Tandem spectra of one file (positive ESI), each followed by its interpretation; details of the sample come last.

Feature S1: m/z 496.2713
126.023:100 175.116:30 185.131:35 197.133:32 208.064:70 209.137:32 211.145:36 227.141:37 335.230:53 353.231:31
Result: Peaks explained: 353.231 C24H33S+, 209.137 C13H21S+, 208.064 C7H14NO4S+, 197.133 C15H17+, 175.116 C9H19OS+, 126.023 C2H8NO3S+. Ion formula probably C26H42NO6S+. Class: Steroids and steroid derivatives. RT 3.6 min.

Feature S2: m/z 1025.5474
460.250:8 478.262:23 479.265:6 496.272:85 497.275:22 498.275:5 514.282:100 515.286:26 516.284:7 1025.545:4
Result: Ion formula probably C50H86N2NaO14S2+. This ion alone may not settle the call. RT 3.9 min.

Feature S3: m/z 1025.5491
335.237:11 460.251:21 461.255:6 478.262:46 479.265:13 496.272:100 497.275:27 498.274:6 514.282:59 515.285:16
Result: Tentatively CC(CC(=O)NCCS(=O)(=O)O)C1CCC2C3C(O)CC4CC(O)CCC4(C)C3CC(O)C12C or a related isomer (C25H43NO7S, [2M+Na]+). This ion alone may not settle the call. RT 3.9 min.

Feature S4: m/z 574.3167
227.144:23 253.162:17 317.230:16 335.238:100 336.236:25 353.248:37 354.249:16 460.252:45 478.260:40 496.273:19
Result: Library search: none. Tentative formulas, best first: C32H48NO6S+ (score 0.13, explains 100%). Mass differences fit C6H6 to 496.273. RT 4.0 min.

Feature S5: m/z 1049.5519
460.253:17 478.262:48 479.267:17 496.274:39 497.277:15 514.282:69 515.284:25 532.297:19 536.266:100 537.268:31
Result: The ion is C52H86N2NaO14S2+. Class: Steroids and steroid derivatives. RT 4.0 min.
Chance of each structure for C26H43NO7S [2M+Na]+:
- 16% 7-oxo-taurodeoxycholate, CC(CCC(=O)NCCS(=O)(=O)O)C1CCC2C3C(=O)CC4CC(O)CCC4(C)C3CC(O)C12C
- 84% none of these

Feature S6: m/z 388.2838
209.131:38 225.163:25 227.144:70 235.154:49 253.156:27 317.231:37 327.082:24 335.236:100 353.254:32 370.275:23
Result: Ion formula probably C24H38NO3+. This ion alone may not settle the call. RT 4.3 min.

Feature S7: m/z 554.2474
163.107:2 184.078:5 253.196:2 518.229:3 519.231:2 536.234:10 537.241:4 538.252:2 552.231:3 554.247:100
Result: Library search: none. No formula scored well. Mass differences fit 2 H2O to 518.229. Fragments with one fitting formula: 163.107 C6H15N2O3+. RT 4.3 min.

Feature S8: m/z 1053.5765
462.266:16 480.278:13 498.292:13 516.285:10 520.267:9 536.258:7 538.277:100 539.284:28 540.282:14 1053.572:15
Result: The ion is C52H90N2NaO14S2+. Some main peaks are unassigned, so the spectrum may be mixed. RT 4.3 min.

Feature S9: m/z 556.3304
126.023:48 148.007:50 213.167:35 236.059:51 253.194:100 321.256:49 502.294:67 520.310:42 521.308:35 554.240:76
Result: The ion is C29H50NO7S+. Class: Steroids and steroid derivatives. RT 4.4 min.

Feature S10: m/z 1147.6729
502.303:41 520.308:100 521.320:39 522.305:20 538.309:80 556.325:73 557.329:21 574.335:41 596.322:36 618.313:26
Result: Ion formula probably C58H103N2O16S2+. Some main peaks are unassigned, so the spectrum may be mixed. RT 4.4 min.

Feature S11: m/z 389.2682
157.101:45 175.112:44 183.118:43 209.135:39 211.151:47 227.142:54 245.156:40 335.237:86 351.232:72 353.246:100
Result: The ion is C24H37O4+. Class: Steroids and steroid derivatives. RT 4.7 min.

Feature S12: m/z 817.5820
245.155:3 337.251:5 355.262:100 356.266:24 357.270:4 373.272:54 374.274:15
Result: The ion is C48H81O10+. This scan alone may not settle the call. RT 5.0 min.
Chance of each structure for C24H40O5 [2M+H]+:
- 30% cholic acid, CC(CCC(=O)O)C1CCC2C3C(O)CC4CC(O)CCC4(C)C3CC(O)C12C
- 5% avicholic acid, CC(CCC(=O)O)C1C(O)CC2C3C(O)CC4CC(O)CCC4(C)C3CCC21C
- 4% 1,3,12-Trihydroxycholan-24-oic acid, CC(CCC(=O)O)C1CCC2C3CCC4CC(O)CC(O)C4(C)C3CC(O)C12C
- 4% Cygnocholic acid, CC(CCC(=O)O)C1CC(O)C2C3C(O)CC4CC(O)CCC4(C)C3CCC12C
- 3% 6a,12a-Dihydroxylithocholic acid, CC(CCC(=O)O)C1CCC2C3CC(O)C4CC(O)CCC4(C)C3CC(O)C12C
- 54% none of these

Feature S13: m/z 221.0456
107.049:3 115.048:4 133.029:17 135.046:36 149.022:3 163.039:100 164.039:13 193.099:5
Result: Main product ions: 163.039 C9H7O3+, 133.029 C8H5O2+. Ion C11H9O5+, likely [M+H]+ of C11H8O5; structure open. RT 5.4 min.

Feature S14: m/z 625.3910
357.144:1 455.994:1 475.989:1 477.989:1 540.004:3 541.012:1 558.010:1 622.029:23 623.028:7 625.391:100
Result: Ion formula probably C30H59NO10P+. What was isolated is the M+1 isotope of that ion. RT 6.2 min.

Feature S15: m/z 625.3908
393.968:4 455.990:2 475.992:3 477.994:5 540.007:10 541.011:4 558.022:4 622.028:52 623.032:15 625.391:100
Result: The ion is C32H58NaO10+. This ion alone may not settle the call. RT 6.2 min.

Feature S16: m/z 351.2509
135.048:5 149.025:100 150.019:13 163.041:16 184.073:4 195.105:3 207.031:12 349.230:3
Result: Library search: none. Tentative formulas, best first: C21H35O4+ (score 0.39, explains 50%). RT 6.6 min.

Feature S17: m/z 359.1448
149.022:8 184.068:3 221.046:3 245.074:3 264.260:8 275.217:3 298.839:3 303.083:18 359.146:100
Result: Likely Butylphthalyl butylglycolate, CCCCOC(=O)COC(=O)c1ccccc1C(=O)OCCCC or a close isomer (C18H24O6, [M+Na]+). RT 7.4 min.
Chance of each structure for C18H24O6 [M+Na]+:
- 71% Butylphthalyl butylglycolate, CCCCOC(=O)COC(=O)c1ccccc1C(=O)OCCCC
- 29% none of these

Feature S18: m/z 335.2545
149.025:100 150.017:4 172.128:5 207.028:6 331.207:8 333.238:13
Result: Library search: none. Tentative formulas, best first: C21H35O3+ (score 0.15, explains 43%). RT 7.5 min.

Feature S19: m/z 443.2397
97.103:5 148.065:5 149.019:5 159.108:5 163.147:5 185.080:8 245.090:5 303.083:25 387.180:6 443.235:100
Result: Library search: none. No formula scored well. Mass differences fit C4H8 to 387.180. Fragments with one fitting formula: 97.103 C7H13+. RT 7.8 min.

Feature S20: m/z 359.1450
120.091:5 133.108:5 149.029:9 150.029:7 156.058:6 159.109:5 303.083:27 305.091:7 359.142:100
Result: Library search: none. Tentative formulas, best first: C16H27N2O3S2+ (score 0.11, explains 90%). Mass differences fit C4H8 to 303.083. RT 7.9 min.

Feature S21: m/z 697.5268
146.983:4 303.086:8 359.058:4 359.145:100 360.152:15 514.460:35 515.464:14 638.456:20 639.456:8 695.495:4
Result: The ion is C37H75N2NaO6P+. This scan alone may not settle the call. RT 7.9 min.

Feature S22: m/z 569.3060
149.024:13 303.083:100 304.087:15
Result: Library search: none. Tentative formulas, best first: C26H50O11P+ (score 0.16, explains 100%). RT 8.0 min.

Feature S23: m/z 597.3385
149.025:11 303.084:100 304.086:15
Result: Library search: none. Tentative formulas, best first: C28H54O11P+ (score 0.11, explains 100%). RT 8.3 min.

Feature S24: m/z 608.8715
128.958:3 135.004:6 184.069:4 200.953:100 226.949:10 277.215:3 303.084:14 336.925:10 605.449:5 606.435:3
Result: Likely inorganic or metal-containing ion. RT 8.6 min.

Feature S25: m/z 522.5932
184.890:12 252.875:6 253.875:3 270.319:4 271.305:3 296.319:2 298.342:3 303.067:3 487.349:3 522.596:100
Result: Ion formula probably C36H76N+. This scan alone may not settle the call. RT 8.7 min.

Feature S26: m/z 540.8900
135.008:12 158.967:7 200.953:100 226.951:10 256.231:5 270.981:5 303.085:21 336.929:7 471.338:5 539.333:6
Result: Likely inorganic or metal-containing ion. RT 9.0 min.

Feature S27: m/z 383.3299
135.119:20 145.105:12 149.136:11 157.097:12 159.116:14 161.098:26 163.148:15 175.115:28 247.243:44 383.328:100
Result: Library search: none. No formula scored well. Fragments with one fitting formula: 135.119 C10H15+. RT 9.1 min.

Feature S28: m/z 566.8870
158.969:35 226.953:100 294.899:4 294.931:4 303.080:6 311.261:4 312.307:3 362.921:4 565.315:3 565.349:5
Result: Likely inorganic or metal-containing ion. RT 9.1 min.

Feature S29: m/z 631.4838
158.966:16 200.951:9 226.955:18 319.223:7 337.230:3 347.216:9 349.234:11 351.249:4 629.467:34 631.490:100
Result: Ion formula probably C37H68NaO6+. This scan alone may not settle the call. RT 9.2 min.

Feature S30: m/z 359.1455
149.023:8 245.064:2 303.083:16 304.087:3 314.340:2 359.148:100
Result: Ion formula probably C18H24NaO6+. RT 9.2 min.

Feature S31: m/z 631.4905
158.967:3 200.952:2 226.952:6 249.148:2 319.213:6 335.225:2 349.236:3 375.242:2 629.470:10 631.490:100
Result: The ion is C37H68NaO6+. This scan alone may not settle the call. RT 9.2 min.

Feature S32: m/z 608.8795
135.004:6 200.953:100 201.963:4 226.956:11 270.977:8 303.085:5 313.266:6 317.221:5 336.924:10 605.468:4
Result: Likely inorganic or metal-containing ion. RT 9.3 min.

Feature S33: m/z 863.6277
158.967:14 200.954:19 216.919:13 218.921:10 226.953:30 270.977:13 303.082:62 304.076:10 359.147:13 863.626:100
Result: Ion formula probably C49H88N2O8P+. This ion alone may not settle the call. RT 9.3 min.

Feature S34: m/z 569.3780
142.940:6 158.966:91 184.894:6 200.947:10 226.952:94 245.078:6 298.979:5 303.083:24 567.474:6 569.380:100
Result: The ion is C33H54NaO6+. This ion alone may not settle the call. Some main peaks are unassigned, so the spectrum may be mixed. RT 9.4 min.

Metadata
Source given for the study: animalia
Instrument: maXis
Preparation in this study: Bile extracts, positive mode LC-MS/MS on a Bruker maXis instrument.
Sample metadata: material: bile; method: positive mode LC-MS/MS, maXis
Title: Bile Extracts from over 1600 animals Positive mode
Tags: Bile Acids, Animals, Bile Salts
